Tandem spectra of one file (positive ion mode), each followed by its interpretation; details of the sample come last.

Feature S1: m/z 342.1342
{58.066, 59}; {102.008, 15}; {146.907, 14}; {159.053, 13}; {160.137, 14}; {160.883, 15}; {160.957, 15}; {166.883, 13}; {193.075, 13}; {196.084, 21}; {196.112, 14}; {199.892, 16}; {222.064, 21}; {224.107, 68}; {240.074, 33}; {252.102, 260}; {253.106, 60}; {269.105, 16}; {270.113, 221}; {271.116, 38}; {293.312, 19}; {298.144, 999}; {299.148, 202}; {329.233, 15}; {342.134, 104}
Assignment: Losses from the precursor: CO2 to 298.144. Observed at 2.6 min.

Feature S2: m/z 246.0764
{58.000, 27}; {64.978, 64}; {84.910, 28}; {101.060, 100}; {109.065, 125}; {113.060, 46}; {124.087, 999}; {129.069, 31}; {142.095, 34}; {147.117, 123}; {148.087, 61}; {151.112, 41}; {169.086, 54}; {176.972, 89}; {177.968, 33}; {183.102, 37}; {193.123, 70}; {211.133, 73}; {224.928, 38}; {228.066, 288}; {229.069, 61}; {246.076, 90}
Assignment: Losses from the precursor: H2O to 228.066. Observed at 2.6 min.

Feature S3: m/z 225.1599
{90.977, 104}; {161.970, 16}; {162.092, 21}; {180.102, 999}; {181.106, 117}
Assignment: Tentative composition C12H21N2O2+. Observed at 2.7 min.
Peak assignments: 180.102 = C10H14NO2+ (loss of C2H7N)
Candidates for C12H20N2O2 [M+H]+, with the chance of each: 2,5-bis[(dimethylamino)methyl]benzene-1,4-diol, CN(C)Cc1cc(O)c(CN(C)C)cc1O 13%; none of these 87%

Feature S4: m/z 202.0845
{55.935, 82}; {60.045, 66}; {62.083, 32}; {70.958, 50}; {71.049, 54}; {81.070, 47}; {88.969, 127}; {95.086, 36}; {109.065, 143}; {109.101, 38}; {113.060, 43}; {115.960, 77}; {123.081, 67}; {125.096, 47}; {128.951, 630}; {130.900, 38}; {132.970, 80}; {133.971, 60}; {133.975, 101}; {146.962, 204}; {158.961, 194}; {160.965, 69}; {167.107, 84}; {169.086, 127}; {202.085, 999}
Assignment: Tentative composition C10H13NNaO2+. Another ion of the same compound would help confirm this. Observed at 2.7 min.

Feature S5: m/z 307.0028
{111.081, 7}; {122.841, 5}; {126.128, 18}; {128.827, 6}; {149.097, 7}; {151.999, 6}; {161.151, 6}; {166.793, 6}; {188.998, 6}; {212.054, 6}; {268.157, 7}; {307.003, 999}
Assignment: Composition C10H9ClN4NaO2S+; not identified further. Another ion of the same compound would help confirm this. Observed at 2.8 min.

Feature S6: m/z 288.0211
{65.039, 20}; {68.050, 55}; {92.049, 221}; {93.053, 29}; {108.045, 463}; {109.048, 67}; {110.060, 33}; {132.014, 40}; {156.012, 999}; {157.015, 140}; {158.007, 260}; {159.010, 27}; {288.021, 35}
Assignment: [M+H]+ of C10H10ClN3O3S; best candidate, uncertain: Cc1onc(NS(=O)(=O)c2ccc(N)cc2)c1Cl. Observed at 2.8 min.
Peak assignments: 68.050 = C4H6N+; 92.049 = C6H6N+; 108.045 = C6H6NO+; 156.012 = C6H6NO2S+; 288.021 = C10H11ClN3O3S+ (precursor)
Candidates for C10H10ClN3O3S [M+H]+, with the chance of each: Cc1onc(NS(=O)(=O)c2ccc(N)cc2)c1Cl 67%; none of these 33%

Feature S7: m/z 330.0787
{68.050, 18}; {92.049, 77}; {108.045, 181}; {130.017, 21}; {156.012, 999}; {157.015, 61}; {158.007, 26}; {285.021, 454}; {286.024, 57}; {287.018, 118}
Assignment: Losses from the precursor: C2H7N to 285.021. Observed at 2.8 min.

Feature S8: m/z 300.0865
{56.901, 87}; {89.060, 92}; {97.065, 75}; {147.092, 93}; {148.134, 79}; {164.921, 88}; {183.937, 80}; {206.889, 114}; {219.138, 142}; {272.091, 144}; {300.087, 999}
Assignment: Tentative composition C16H14NO5+. Another ion of the same compound would help confirm this. Observed at 2.9 min.

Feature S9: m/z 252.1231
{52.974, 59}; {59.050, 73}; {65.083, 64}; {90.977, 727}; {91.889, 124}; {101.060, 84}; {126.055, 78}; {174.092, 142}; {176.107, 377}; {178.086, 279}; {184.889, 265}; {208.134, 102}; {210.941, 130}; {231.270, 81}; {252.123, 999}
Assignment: Composition C13H18NO4+; not identified further. A better scan would help confirm this. Observed at 2.9 min.

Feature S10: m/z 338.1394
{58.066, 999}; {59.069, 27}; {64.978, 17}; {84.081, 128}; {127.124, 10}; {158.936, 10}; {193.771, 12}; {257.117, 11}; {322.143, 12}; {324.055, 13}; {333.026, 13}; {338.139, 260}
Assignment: Tentative composition C20H20NO4+. A better scan would help confirm this. Observed at 2.9 min.
Peak assignments: 58.066 = C3H8N+; 84.081 = C5H10N+; 338.139 = C20H20NO4+ (precursor)

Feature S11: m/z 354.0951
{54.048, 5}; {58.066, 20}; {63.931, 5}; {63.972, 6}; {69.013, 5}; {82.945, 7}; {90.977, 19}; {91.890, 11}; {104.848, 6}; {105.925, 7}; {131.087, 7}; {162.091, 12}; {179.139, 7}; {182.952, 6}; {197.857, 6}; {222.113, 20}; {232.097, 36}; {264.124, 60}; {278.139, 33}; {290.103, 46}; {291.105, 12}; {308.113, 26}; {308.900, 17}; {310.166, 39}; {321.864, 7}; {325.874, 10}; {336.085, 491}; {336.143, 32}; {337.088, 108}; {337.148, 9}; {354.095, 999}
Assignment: C17H17NNaO6+; most likely C17H17NO6 as [M+Na]+. No structure assigned. Another ion of the same compound would help confirm this. Observed at 3.0 min.
Peak assignments: 58.066 = C3H8N+; 232.097 = C13H14NO3+; 290.103 = C15H16NO5+ (loss of C2HNaO); 336.085 = C17H15NNaO5+ (loss of H2O); 354.095 = C17H17NNaO6+ (precursor)

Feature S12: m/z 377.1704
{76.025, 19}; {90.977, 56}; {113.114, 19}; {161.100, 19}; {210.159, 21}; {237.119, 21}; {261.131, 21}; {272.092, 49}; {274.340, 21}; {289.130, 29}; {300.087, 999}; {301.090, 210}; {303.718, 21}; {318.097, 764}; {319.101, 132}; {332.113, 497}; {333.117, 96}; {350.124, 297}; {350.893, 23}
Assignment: Losses from the precursor: C2H7N to 332.113, C3H9N to 318.097. Ranked ion formulas (unconfirmed): C19H25N2O6+ (score 0.23, explains 48%). Observed at 3.0 min.

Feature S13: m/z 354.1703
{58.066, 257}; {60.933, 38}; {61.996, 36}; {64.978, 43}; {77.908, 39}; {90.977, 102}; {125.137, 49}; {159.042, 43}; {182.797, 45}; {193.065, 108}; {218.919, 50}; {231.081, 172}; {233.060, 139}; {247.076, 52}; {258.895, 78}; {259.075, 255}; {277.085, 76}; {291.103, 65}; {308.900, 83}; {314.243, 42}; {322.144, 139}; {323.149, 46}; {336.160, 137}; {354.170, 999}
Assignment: Composition C21H24NO4+; not identified further. Observed at 3.1 min.

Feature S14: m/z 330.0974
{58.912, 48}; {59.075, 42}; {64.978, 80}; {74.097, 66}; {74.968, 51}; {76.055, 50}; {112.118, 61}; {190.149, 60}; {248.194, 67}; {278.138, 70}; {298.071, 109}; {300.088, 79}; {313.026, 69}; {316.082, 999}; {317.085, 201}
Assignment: Tentative composition C17H16NO6+. Observed at 3.1 min.
Peak assignments: 298.071 = C16H12NO5+ (loss of CH4O); 300.088 = C16H14NO5+ (loss of CH2O); 316.082 = C16H14NO6+ (loss of CH2)

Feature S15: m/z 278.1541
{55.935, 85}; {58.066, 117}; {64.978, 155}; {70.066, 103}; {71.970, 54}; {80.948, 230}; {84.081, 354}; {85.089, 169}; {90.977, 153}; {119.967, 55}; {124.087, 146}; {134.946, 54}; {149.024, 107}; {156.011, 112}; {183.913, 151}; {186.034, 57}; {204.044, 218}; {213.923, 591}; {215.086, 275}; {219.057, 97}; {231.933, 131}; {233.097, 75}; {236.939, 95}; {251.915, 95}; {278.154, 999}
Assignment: Losses from the precursor: C2H7N to 233.097. Observed at 3.3 min.

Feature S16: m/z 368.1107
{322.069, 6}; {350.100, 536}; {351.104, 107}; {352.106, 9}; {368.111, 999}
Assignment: C18H19NNaO6+; most likely C18H19NO6 as [M+Na]+. No structure assigned. Another ion of the same compound would help confirm this. Observed at 3.3 min.
Peak assignments: 350.100 = C18H17NNaO5+ (loss of H2O); 368.111 = C18H19NNaO6+ (precursor)

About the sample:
Acquired on: Q Exactive
Study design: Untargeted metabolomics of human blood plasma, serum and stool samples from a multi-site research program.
Sample metadata: run type: standard
Project: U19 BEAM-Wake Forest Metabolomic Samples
Tags: Serum, Plasma, Fecal
